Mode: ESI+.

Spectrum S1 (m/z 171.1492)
{"peakList": [[55.0546, 27, "C4H7+"], [67.0543, 4, "C5H7+"], [69.0700, 12, "C5H9+"], [70.0652, 5, "C4H8N+"], [72.0444, 52, "C3H6NO+"], [72.0808, 29, "C4H10N+"], [75.0553, 6, "C2H7N2O+"], [79.0543, 5, "C6H7+"], [81.0699, 6, "C6H9+"], [83.0492, 5, "C5H7O+"], [83.0855, 18, "C6H11+"], [84.0444, 5, "C4H6NO+"], [84.0807, 5, "C5H10N+"], [86.0964, 100, "C5H12N+"], [89.0709, 42, "C3H9N2O+"], [93.0697, 4, "C7H9+"], [96.0682, 17], [97.0649, 6, "C6H9O+"], [97.1011, 5, "C7H13+"], [100.0758, 13, "C5H10NO+"], [107.0856, 6, "C8H11+"], [110.0713, 7], [111.0440, 5], [125.0709, 18], [143.1178, 23, "C7H15N2O+"], [171.1491, 53, "C9H19N2O+ precursor"]]}
Call: Likely formula C9H18N2O ([M+H]+, ion C9H19N2O+). Retention 0.8 min.
Candidates for C9H18N2O [M+H]+, with the chance of each: 3-Cyclohexyl-1,1-dimethylurea, CN(C)C(=O)NC1CCCCC1 (0.14); [(E)-hex-2-enyl] N,N-dimethylcarbamimidate, CCCC=CCOC(=N)N(C)C (0.04); none of these (0.82)

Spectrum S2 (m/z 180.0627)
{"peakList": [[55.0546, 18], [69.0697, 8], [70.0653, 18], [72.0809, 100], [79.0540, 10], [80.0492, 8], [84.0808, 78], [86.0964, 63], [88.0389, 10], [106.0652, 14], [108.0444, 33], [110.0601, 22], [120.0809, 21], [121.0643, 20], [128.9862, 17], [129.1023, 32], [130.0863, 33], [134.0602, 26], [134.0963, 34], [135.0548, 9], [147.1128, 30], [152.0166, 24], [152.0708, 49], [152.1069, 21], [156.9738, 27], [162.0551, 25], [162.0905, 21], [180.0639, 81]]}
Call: Ion formula C7H11NNaO3+; adduct and structure open. Another ion of the same compound would help confirm this. Retention 0.8 min.

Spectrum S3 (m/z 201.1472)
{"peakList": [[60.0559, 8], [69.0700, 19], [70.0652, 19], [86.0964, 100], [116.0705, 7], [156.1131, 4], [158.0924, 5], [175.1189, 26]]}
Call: By mass alone: 69.0700 C5H9+. Retention 0.9 min.

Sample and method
Sample origin: Mus musculus
Acquired on: Q Exactive
This injection: time: 89 days post infection; method: reverse phase C8, positive ESI, Q Exactive Plus, ddMS2; material: colon contents; treatment: uninfected control
Project: Mice GIMap Large-Intestine Positive
